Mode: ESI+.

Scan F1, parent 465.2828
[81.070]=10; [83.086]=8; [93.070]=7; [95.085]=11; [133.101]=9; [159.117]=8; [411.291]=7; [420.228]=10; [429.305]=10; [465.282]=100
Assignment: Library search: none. No confident formula. Mass differences fit HCl to 429.305. Small ions: 159.117 C12H15+, 133.101 C10H13+, 95.085 C7H11+, 93.070 C7H9+, 83.086 C6H11+, 81.070 C6H9+. Eluted at 291 s.

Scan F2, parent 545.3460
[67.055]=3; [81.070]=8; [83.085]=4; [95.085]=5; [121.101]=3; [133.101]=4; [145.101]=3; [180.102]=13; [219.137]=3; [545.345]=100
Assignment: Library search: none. No confident formula. Small ions: 145.101 C11H13+, 133.101 C10H13+, 121.101 C9H13+, 95.085 C7H11+, 83.085 C6H11+, 81.070 C6H9+, 67.055 C5H7+. Eluted at 306 s.

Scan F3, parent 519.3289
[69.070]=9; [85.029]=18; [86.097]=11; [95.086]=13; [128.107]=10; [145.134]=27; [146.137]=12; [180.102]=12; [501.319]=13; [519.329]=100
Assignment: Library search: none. Tentative formulas, best first: C25H47N2O9+ 0.18; C26H43N6O5+ 0.09. Mass differences fit H2O to 501.319. Small ions: 145.134 C7H17N2O+, 128.107 C7H14NO+, 95.086 C7H11+, 86.097 C5H12N+, 85.029 C4H5O2+, 69.070 C5H9+. Eluted at 303 s.

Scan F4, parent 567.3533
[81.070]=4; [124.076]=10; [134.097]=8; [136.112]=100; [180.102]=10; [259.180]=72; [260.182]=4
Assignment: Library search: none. No confident formula. Small ions: 136.112 C9H14N+, 134.097 C9H12N+. Eluted at 300 s.

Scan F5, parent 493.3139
[69.070]=8 = C5H9+; [81.070]=17 = C6H9+; [85.065]=8 = C5H9O+; [93.070]=10 = C7H9+; [95.085]=14 = C7H11+; [107.085]=11 = C8H11+; [119.086]=8 = C9H11+; [121.101]=10 = C9H13+; [217.123]=8 = C14H17O2+; [493.315]=100 = precursor
Assignment: Tentative composition C28H45O7+. A better scan would help confirm this. Confidence 0.74. Eluted at 314 s.

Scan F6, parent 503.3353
[81.070]=22 = C6H9+; [83.086]=29 = C6H11+; [95.085]=27 = C7H11+; [126.091]=25; [145.101]=21 = C11H13+; [168.102]=29; [173.133]=22 = C13H17+; [203.179]=100 = C15H23+; [297.160]=20; [503.333]=43 = precursor
Assignment: Likely formula C30H46O6 ([M+H]+, ion C30H47O6+). Confidence 0.73. Eluted at 301 s.
Possible structures for C30H46O6 [M+H]+ (probability): Medicagenic acid, CC1(C)CCC2(C(=O)O)CCC3(C)C(=CCC4C5(C)CC(O)C(O)C(C)(C(=O)O)C5CCC43C)C2C1: 11%; other: 89%

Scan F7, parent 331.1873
[67.055]=9 = C5H7+; [81.070]=11 = C6H9+; [95.086]=11 = C7H11+; [107.086]=5 = C8H11+; [149.060]=35 = C9H9O2+ (loss of C9H19NaO2); [226.125]=5; [277.216]=8; [289.217]=8; [290.220]=5; [331.187]=100 = precursor
Assignment: Tentative composition C18H28NaO4+. Confidence 0.61. Eluted at 296 s.

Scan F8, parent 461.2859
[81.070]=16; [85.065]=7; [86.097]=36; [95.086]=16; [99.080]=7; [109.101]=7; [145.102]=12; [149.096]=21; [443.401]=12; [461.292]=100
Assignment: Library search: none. Tentative formulas, best first: C22H41N2O8+ 0.13. Small ions: 149.096 C10H13O+, 145.102 C11H13+, 109.101 C8H13+, 95.086 C7H11+, 86.097 C5H12N+, 81.070 C6H9+. Eluted at 308 s.

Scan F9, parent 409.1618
[81.070]=5 = C6H9+; [95.086]=7 = C7H11+; [107.085]=5 = C8H11+; [145.102]=6 = C11H13+; [149.133]=5 = C11H17+; [255.211]=7; [257.227]=7; [355.263]=20; [373.274]=5; [409.163]=100 = precursor
Assignment: Tentative composition C22H26NaO6+. Confidence 0.57. Eluted at 303 s.

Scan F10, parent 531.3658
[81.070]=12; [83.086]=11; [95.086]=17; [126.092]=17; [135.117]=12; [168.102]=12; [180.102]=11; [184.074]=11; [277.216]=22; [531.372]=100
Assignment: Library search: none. No confident formula. Small ions: 135.117 C10H15+, 126.092 C7H12NO+, 95.086 C7H11+, 83.086 C6H11+, 81.070 C6H9+. Eluted at 299 s.

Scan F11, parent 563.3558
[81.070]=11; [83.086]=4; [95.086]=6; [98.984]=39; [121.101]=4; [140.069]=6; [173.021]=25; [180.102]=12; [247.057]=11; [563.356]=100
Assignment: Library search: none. No confident formula. Small ions: 121.101 C9H13+, 95.086 C7H11+, 83.086 C6H11+, 81.070 C6H9+. Eluted at 312 s.

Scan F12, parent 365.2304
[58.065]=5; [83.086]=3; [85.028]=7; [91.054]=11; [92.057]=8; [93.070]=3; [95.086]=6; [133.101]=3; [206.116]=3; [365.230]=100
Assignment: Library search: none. No confident formula. Small ions: 133.101 C10H13+, 95.086 C7H11+, 93.070 C7H9+, 91.054 C7H7+, 85.028 C4H5O2+, 83.086 C6H11+, 58.065 C3H8N+. Eluted at 299 s.

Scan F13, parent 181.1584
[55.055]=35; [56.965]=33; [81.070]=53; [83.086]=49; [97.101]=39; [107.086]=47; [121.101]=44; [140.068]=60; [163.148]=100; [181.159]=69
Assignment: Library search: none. No confident formula. Mass differences fit H2O to 163.148. Small ions: 163.148 C12H19+, 121.101 C9H13+, 107.086 C8H11+, 97.101 C7H13+, 83.086 C6H11+, 81.070 C6H9+, 55.055 C4H7+. Eluted at 311 s.

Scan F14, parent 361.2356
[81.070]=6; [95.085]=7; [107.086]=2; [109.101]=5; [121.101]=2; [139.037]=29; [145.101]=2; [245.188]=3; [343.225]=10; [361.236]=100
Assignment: Tentative composition C22H33O4+. A better scan would help confirm this. Eluted at 314 s.

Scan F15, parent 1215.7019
[148.073]=17 = C7H11NNaO+; [202.084]=81; [315.167]=100; [316.171]=6; [327.168]=21; [619.347]=16
Assignment: Tentative composition C66H96N8NaO12+. Confidence 0.88. Eluted at 310 s.
Possible structures for C33H48N4O6 [2M+Na]+ (probability): Stercobilinogen, CCC1C(=O)NC(Cc2[nH]c(Cc3[nH]c(CC4NC(=O)C(C)C4CC)c(C)c3CCC(=O)O)c(CCC(=O)O)c2C)C1C: 30%; other: 70%

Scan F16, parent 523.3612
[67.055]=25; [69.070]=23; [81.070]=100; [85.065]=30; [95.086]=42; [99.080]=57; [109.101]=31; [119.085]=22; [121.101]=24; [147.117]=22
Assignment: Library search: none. Tentative formulas, best first: C30H51O7+ 0.71. Under C30H51O7+: fragment formulas: 147.117 C11H15+, 121.101 C9H13+, 119.085 C9H11+, 109.101 C8H13+, 99.080 C6H11O+, 95.086 C7H11+, 85.065 C5H9O+, 81.070 C6H9+, 69.070 C5H9+, 67.055 C5H7+. Eluted at 305 s.

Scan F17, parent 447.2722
[81.070]=19 = C6H9+; [95.086]=16 = C7H11+; [107.085]=11 = C8H11+; [121.101]=13 = C9H13+; [133.065]=28 = C9H9O+; [145.101]=10 = C11H13+; [195.139]=12 = C12H19O2+; [411.277]=29; [429.303]=12; [447.271]=100 = precursor
Assignment: Tentative composition C24H40NaO6+. A better scan would help confirm this. Confidence 0.81. Eluted at 312 s.

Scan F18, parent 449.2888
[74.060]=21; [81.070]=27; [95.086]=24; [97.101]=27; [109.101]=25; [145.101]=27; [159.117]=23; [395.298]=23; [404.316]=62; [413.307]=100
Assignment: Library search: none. No confident formula. Small ions: 159.117 C12H15+, 145.101 C11H13+, 109.101 C8H13+, 97.101 C7H13+, 95.086 C7H11+, 81.070 C6H9+, 74.060 C3H8NO+. Eluted at 306 s.

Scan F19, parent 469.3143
[81.070]=86 = C6H9+; [95.085]=75 = C7H11+; [99.080]=57 = C6H11O+; [119.085]=49 = C9H11+; [121.101]=52 = C9H13+; [133.101]=56 = C10H13+; [145.101]=49 = C11H13+; [147.117]=49 = C11H15+; [159.117]=50 = C12H15+; [399.290]=100
Assignment: Tentative composition C26H45O7+. This ion alone may not settle the call. Confidence 0.71. Eluted at 298 s.

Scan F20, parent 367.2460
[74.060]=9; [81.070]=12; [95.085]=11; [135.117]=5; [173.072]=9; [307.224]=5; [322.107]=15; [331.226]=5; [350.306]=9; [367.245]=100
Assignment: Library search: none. No confident formula. Mass differences fit 2 H2O to 331.226, C2H4O2 to 307.224. Small ions: 135.117 C10H15+, 95.085 C7H11+, 81.070 C6H9+, 74.060 C3H8NO+. Eluted at 311 s.

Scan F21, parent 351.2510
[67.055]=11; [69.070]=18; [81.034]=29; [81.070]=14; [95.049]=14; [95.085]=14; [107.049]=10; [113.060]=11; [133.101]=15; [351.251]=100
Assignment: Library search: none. Tentative formulas, best first: C21H35O4+ 0.53. The first would be C21H34O4 as [M+H]+. Under C21H35O4+: peaks explained: 133.101 C10H13+, 113.060 C6H9O2+, 107.049 C7H7O+, 95.085 C7H11+, 95.049 C6H7O+, 81.070 C6H9+, 81.034 C5H5O+, 69.070 C5H9+, 67.055 C5H7+. Eluted at 302 s.

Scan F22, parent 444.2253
[81.070]=14 = C6H9+; [83.086]=8 = C6H11+; [95.086]=13 = C7H11+; [99.080]=10 = C6H11O+; [130.065]=13 = C9H8N+; [148.073]=24 = C7H11NNaO+; [202.084]=76 = C10H13NNaO2+; [315.167]=31 = C16H24N2NaO3+ (loss of C9H7N); [327.167]=23 = C17H24N2NaO3+ (loss of C8H7N); [444.226]=100 = precursor
Assignment: Tentative composition C25H31N3NaO3+. A better scan would help confirm this. Confidence 0.87. Eluted at 294 s.

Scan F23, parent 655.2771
[126.091]=11 = C7H12NO+; [134.097]=12 = C9H12N+; [176.107]=12 = C11H14NO+; [180.102]=14 = C10H14NO2+; [236.128]=100 = C13H18NO3+; [237.132]=70 = C9H18N4NaO2+; [238.133]=9; [361.213]=15; [362.216]=24; [655.278]=16 = precursor
Assignment: Tentative composition C34H40N4NaO8+. This ion alone may not settle the call. Confidence 0.64. Eluted at 293 s.

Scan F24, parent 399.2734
[81.070]=100 = C6H9+; [85.065]=42 = C5H9O+; [95.086]=53 = C7H11+; [99.080]=89 = C6H11O+; [109.101]=47 = C8H13+; [119.086]=35 = C9H11+; [133.101]=44 = C10H13+; [145.101]=35 = C11H13+; [147.116]=35 = C11H15+; [327.231]=43 = C22H31O2+ (loss of H8O4)
Assignment: Likely formula C22H38O6 ([M+H]+, ion C22H39O6+). Confidence 0.84. Eluted at 303 s.

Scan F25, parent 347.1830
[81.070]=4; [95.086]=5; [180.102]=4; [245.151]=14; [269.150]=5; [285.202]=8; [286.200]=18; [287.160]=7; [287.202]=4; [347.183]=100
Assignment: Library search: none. No confident formula. Small ions: 95.086 C7H11+, 81.070 C6H9+. Eluted at 304 s.

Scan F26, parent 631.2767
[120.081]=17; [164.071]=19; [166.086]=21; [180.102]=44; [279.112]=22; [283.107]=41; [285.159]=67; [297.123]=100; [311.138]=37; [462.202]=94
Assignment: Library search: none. No confident formula. Small ions: 120.081 C8H10N+. Eluted at 292 s.

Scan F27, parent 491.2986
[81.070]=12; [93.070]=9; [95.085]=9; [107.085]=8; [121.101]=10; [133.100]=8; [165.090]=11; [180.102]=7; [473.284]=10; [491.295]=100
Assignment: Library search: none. No confident formula. Small ions: 133.100 C10H13+, 121.101 C9H13+, 107.085 C8H11+, 95.085 C7H11+, 93.070 C7H9+, 81.070 C6H9+. Eluted at 298 s.

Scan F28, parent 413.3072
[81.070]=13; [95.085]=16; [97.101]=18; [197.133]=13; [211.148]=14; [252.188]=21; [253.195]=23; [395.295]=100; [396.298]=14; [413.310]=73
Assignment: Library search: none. No confident formula. Small ions: 97.101 C7H13+, 95.085 C7H11+, 81.070 C6H9+. Eluted at 299 s.

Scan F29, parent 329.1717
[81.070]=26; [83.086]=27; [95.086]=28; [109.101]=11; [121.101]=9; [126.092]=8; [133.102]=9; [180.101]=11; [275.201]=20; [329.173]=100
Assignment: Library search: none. No confident formula. Mass differences fit C8H13NO5 to 126.092. Small ions: 133.102 C10H13+, 126.092 C7H12NO+, 121.101 C9H13+, 109.101 C8H13+, 95.086 C7H11+, 83.086 C6H11+, 81.070 C6H9+. Eluted at 305 s.

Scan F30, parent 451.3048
[81.070]=100 = C6H9+; [85.065]=51 = C5H9O+; [93.070]=49 = C7H9+; [95.086]=56 = C7H11+; [99.081]=49 = C6H11O+; [109.101]=45 = C8H13+; [135.117]=50 = C10H15+; [325.162]=85; [396.298]=50; [414.308]=68
Assignment: Tentative composition C26H43O6+. Confidence 0.83. Eluted at 297 s.

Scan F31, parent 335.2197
[67.055]=29 = C5H7+; [81.034]=36 = C5H5O+; [81.070]=36 = C6H9+; [93.070]=31 = C7H9+; [95.086]=24 = C7H11+; [107.086]=24 = C8H11+; [109.101]=24 = C8H13+; [149.133]=24 = C11H17+ (loss of C7H15NaO4); [317.246]=37; [335.219]=100 = precursor
Assignment: Likely formula C18H32O4 ([M+Na]+, ion C18H32NaO4+). Confidence 0.85. Eluted at 308 s.

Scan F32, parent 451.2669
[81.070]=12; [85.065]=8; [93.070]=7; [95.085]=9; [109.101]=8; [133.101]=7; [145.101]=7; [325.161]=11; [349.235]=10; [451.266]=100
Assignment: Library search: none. Tentative formulas, best first: C23H40NaO7+ 0.15. Small ions: 145.101 C11H13+, 133.101 C10H13+, 109.101 C8H13+, 95.085 C7H11+, 93.070 C7H9+, 85.065 C5H9O+, 81.070 C6H9+. Eluted at 295 s.

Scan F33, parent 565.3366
[81.070]=11 = C6H9+; [122.096]=38 = C8H12N+; [150.092]=22 = C9H12NO+; [180.102]=100 = C10H14NO2+; [247.180]=11 = C15H23N2O+; [257.165]=17 = C16H21N2O+; [261.160]=5 = C15H21N2O2+; [273.160]=10 = C16H21N2O2+; [275.174]=13 = C16H23N2O2+; [291.169]=37 = C16H23N2O3+
Assignment: Tentative composition C32H45N4O5+. A better scan would help confirm this. Confidence 0.72. Eluted at 308 s.

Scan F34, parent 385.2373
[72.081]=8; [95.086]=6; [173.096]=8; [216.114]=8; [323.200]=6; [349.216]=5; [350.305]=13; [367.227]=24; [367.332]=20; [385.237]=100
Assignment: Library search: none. No confident formula. Mass differences fit H2O to 367.227, 2 H2O to 349.216. Small ions: 95.086 C7H11+, 72.081 C4H10N+. Eluted at 293 s.

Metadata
Organism or sample type: Homo sapiens
Acquired on: Q Exactive
Method: C18 RP UHPLC positive, Q Exactive
Treatment: stored dry (no buffer)
Material: stool
Dataset: Neurogerm Core buffer-stored samples.
Repository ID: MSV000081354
